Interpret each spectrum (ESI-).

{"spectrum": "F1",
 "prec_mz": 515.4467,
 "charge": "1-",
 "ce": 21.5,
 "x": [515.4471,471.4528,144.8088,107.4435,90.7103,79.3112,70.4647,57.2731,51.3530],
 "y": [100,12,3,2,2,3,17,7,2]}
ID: Ion formula C34H59O3-; adduct and structure open. A better scan would help confirm this. RT 17.4 min.

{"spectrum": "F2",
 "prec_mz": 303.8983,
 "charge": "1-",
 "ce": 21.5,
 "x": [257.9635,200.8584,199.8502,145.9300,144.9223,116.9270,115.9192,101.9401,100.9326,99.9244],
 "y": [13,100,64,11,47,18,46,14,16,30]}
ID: Likely inorganic or metal-containing ion. RT 17.5 min.

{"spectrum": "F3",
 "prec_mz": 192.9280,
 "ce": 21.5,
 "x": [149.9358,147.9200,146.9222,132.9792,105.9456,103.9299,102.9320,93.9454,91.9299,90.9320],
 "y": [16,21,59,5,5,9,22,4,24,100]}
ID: Likely inorganic or metal-containing ion. RT 17.4 min.

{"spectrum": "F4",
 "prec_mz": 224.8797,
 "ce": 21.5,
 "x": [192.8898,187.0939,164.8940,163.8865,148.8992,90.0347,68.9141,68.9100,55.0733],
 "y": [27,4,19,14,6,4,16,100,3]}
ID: Likely inorganic or metal-containing ion. RT 17.5 min.

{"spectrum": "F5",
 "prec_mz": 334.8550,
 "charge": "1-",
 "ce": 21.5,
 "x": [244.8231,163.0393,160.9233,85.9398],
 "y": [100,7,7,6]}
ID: Likely inorganic or metal-containing ion. RT 17.5 min.

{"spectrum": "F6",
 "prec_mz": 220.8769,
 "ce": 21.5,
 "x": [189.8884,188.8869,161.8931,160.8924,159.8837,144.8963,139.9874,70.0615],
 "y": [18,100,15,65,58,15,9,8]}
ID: Likely inorganic or metal-containing ion. RT 17.5 min.

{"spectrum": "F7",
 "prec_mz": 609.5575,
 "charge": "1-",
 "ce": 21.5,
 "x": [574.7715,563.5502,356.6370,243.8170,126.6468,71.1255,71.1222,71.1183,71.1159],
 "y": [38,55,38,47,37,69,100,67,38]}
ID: Ion formula probably C37H73N2O4-. Some main peaks are unassigned, so the spectrum may be mixed. RT 17.5 min.

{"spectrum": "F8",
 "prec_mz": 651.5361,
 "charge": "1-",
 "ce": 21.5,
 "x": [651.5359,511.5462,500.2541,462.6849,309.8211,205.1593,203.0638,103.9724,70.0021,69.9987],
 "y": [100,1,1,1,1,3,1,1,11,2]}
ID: Ion formula probably C43H71O4-. A better scan would help confirm this. RT 17.5 min.

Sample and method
Organism: Solanum lycopersicum
Mass spectrometer: Thermo Q Exactive Plus Orbitrap
Sample: extract: isopropanol/chloroform/methanol lipid extraction; method: C30 reversed phase, negative mode; material: roots; treatment: hypoxia (48 h waterlogging); strain: Moneymaker; chromatography: Reversed phase; Thermo Accucore C30 (150 x 2.1mm,2.6um)
Dataset: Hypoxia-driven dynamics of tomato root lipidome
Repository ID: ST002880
